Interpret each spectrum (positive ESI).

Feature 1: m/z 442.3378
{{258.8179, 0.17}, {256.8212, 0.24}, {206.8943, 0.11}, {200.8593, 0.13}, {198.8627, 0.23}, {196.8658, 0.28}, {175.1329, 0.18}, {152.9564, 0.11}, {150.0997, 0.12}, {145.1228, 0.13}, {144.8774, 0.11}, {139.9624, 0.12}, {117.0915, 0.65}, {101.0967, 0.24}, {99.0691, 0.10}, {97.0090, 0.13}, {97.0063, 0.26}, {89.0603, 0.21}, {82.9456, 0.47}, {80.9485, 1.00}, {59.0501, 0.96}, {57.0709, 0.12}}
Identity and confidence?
Ion formula probably C21H48NO8+. Much of the strong signal is not assigned to this ion. RT = 1.0 min Collision energy 27.5.

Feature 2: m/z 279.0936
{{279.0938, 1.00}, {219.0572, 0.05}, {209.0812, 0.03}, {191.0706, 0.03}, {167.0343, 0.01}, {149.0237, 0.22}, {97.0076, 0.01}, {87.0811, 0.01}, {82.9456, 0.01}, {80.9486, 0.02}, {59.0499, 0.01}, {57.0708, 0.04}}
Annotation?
The ion is C18H16OP+. A better scan would help confirm this. The spectrum may be mixed. RT = 1.0 min Collision energy 27.5.

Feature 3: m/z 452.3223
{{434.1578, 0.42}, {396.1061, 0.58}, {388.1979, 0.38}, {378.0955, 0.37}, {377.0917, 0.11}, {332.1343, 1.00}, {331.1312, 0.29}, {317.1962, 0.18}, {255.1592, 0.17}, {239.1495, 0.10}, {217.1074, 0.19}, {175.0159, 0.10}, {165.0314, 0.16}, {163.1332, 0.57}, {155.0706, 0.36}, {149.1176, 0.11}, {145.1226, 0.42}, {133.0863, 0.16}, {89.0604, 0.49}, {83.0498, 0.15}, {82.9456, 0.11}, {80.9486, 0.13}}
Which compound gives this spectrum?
The ion is C22H46NO8+. Much of the strong signal is not assigned to this ion. The spectrum may be mixed. RT = 1.0 min Collision energy 27.5.

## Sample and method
Organism or sample type: Homo sapiens
MS platform: Thermo Q Exactive Orbitrap
Study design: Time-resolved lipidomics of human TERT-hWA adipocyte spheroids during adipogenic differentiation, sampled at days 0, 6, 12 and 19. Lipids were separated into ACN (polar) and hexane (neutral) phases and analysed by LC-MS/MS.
Material: Adipocyte spheroids
Treatment: adipogenic differentiation cocktail
Method: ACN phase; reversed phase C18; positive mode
Strain: TERT-hWA
Extract: ACN phase
Time: day 0
Project: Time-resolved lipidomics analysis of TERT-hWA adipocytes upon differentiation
